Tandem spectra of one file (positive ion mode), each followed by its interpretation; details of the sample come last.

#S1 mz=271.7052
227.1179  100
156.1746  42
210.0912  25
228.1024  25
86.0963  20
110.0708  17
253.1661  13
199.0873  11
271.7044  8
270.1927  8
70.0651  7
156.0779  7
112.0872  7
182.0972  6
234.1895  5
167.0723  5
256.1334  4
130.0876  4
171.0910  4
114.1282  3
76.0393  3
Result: By mass alone: 70.0651 C4H8N+. tR 7.7 min.

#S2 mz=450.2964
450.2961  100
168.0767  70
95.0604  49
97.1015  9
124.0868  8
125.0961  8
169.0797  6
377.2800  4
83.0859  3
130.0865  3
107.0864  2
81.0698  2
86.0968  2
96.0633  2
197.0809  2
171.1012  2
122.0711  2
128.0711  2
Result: By mass alone: 168.0767 C7H10N3O2+, 125.0961 C8H13O+, 124.0868 C6H10N3+, 97.1015 C7H13+, 95.0604 C5H7N2+. Ranked ion formulas (unconfirmed): C24H40N3O5+, score 0.40. tR 7.9 min.

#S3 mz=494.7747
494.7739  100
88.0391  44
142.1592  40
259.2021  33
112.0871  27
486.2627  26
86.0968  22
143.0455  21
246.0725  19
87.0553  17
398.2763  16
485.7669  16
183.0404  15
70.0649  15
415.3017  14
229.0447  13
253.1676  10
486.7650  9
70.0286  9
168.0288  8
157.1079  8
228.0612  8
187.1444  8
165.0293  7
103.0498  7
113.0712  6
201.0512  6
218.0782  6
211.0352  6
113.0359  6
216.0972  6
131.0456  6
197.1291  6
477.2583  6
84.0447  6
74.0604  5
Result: By mass alone: 157.1079 C6H13N4O+, 142.1592 C9H20N+, 113.0712 C5H9N2O+, 103.0498 C3H7N2O2+, 88.0391 C3H6NO2+, 87.0553 C3H7N2O+, 86.0968 C5H12N+, 84.0447 C4H6NO+, 74.0604 C3H8NO+, 70.0649 C4H8N+, 70.0286 C3H4NO+. Possible markers: 86.0968 (leucine or isoleucine immonium), 70.0649 (proline immonium). tR 7.9 min.

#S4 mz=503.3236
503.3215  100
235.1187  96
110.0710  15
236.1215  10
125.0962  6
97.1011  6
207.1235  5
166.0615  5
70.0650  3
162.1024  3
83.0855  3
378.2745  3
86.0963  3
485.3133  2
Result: By mass alone: 125.0962 C8H13O+, 110.0710 C5H8N3+, 97.1011 C7H13+. Possible markers: 110.0710 (histidine immonium). tR 8.3 min.

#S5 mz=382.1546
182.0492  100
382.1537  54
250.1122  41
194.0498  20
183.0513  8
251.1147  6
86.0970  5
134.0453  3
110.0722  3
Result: [M+H]+ of C16H23N5O4S, probably CSc1nc(NCC=C(C)C)c2ncn(C3OC(CO)C(O)C3O)c2n1. Class: Purine nucleosides. Estimated probability 0.77. tR 8.6 min.
Structure candidates for C16H23N5O4S [M+H]+, most likely first: CSc1nc(NCC=C(C)C)c2ncn(C3OC(CO)C(O)C3O)c2n1, p=77% | something else, p=23%
Peak formulas, by exact mass: 382.1537: precursor | 250.1122: C11H16N5S+ (*n1cnc2c(NCC=C(C)C)nc(SC)nc21) | 194.0498: C7H8N5S+ | 182.0492: C6H8N5S+ | 86.0970: C5H12N+ (*NCC=C(C)C)

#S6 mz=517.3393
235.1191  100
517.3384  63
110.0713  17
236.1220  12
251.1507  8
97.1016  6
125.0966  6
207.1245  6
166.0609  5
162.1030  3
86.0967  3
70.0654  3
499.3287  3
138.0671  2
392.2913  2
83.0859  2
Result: By mass alone: 125.0966 C8H13O+, 110.0713 C5H8N3+, 97.1016 C7H13+. Possible markers: 110.0713 (histidine immonium). tR 9.0 min.

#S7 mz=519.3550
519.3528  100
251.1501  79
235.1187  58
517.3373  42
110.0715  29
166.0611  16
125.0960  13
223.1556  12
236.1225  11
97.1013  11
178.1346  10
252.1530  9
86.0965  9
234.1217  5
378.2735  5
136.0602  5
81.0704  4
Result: By mass alone: 125.0960 C8H13O+, 97.1013 C7H13+, 86.0965 C5H12N+. tR 9.0 min.

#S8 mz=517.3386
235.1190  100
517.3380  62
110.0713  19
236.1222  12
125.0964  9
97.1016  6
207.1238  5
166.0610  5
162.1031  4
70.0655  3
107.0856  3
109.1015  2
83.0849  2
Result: By mass alone: 125.0964 C8H13O+, 110.0713 C5H8N3+, 97.1016 C7H13+. Possible markers: 110.0713 (histidine immonium). tR 9.4 min.

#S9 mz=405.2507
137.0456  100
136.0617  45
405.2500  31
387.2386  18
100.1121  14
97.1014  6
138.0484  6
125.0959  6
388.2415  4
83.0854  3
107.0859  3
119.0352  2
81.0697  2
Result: Ion formula probably C21H33N4O4+. This scan alone may not settle the call. Estimated probability 0.52. tR 9.4 min.
Peak formulas, by exact mass: 405.2500: precursor | 387.2386: C21H31N4O3+ (loss of H2O) | 137.0456: C5H5N4O+ | 125.0959: C8H13O+ | 100.1121: C6H14N+ | 97.1014: C7H13+

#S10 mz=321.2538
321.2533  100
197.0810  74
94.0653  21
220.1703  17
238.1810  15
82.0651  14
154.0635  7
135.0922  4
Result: Ion formula probably C19H33N2O2+. This scan alone may not settle the call. tR 9.9 min.

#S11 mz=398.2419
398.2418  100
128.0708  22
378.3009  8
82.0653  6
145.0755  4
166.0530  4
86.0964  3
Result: Tentatively CC(C)(C)C(=O)Nc1cc(NC(=O)C(C)(C)C)cc(NC(=O)C(C)(C)C)c1 (C21H33N3O3, [M+Na]+). This ion alone may not settle the call. Estimated probability 0.51. tR 10.1 min.
Peak formulas, by exact mass: 398.2418: precursor | 166.0530: C11H6N2+• | 145.0755: C9H9N2+ | 128.0708: C6H10NO2+ | 86.0964: C5H12N+ | 82.0653: C5H8N+

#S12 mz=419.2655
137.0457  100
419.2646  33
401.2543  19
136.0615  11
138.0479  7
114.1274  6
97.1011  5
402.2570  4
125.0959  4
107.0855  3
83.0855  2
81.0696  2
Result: Precursor loses H2O to 401.2543. By mass alone: 137.0457 C5H5N4O+, 136.0615 C5H6N5+, 114.1274 C7H16N+, 97.1011 C7H13+. Ranked ion formulas (unconfirmed): C22H35N4O4+, score 0.27. tR 10.2 min.

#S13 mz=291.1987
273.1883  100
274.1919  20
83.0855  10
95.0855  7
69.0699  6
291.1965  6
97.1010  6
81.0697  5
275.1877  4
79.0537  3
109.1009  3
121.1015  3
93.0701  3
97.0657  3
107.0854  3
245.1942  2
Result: Ion formula probably C15H31O3S+. This scan alone may not settle the call. Estimated probability 0.72. tR 10.2 min.
Peak formulas, by exact mass: 291.1965: precursor | 273.1883: C15H29O2S+ (loss of H2O) | 97.1010: C7H13+ | 95.0855: C7H11+ | 83.0855: C6H11+ | 81.0697: C6H9+ | 69.0699: C5H9+

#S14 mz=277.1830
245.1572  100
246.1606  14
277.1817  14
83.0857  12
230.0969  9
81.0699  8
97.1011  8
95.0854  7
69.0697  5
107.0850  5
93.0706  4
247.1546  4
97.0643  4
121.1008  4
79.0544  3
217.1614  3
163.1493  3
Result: Precursor loses CH4O to 245.1572. By mass alone: 97.1011 C7H13+, 83.0857 C6H11+, 69.0697 C5H9+. Ranked ion formulas (unconfirmed): C14H29O3S+, score 0.24. tR 10.4 min.

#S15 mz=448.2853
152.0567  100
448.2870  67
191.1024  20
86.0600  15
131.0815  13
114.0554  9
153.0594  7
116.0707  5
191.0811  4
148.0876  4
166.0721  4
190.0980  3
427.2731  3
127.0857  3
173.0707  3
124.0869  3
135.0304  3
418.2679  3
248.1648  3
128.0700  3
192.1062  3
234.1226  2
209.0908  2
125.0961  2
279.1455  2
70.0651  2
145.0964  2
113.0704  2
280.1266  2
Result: By mass alone: 131.0815 C5H11N2O2+, 114.0554 C5H8NO2+, 86.0600 C4H8NO+. tR 10.5 min.

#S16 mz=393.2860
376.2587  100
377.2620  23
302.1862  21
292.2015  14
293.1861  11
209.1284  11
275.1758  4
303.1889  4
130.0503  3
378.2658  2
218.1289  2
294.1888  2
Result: Tentatively CC(C)(C)C(=O)Nc1cc(NC(=O)C(C)(C)C)cc(NC(=O)C(C)(C)C)c1 (C21H33N3O3, [M+NH4]+). Class: Benzene and substituted derivatives. Estimated probability 0.67. tR 10.5 min.
Structure candidates for C21H33N3O3 [M+NH4]+, most likely first: CC(C)(C)C(=O)Nc1cc(NC(=O)C(C)(C)C)cc(NC(=O)C(C)(C)C)c1, p=67% | N-[3,5-bis(2-methylbutanoylamino)phenyl]-2-methylbutanamide, CCC(C)C(=O)Nc1cc(NC(=O)C(C)CC)cc(NC(=O)C(C)CC)c1, p=5% | something else, p=28%
Peak formulas, by exact mass: 376.2587: C21H34N3O3+ (loss of NH3) | 302.1862: C19H26O3+• | 293.1861: C16H25N2O3+ | 292.2015: C16H26N3O2+ | 275.1758: C16H23N2O2+ | 209.1284: C11H17N2O2+

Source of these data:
Sample origin: Pseudoalteromonas
MS platform: impact II
Sample: extract: fresh (wet) material; material: bacterial culture from coral isolate
